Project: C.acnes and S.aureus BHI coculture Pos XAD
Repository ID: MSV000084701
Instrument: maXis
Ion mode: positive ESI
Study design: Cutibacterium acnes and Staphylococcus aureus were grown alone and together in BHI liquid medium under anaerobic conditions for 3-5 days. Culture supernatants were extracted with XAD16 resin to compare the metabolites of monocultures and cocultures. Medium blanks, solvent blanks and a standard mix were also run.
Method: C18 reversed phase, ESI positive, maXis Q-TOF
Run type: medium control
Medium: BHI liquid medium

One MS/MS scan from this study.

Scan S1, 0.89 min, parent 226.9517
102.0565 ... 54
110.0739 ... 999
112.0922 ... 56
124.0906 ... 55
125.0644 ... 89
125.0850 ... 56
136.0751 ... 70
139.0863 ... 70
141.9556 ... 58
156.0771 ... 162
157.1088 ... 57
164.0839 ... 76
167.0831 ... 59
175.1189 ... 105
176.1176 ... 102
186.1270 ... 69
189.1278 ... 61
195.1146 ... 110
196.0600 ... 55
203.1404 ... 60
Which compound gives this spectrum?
Unassigned.
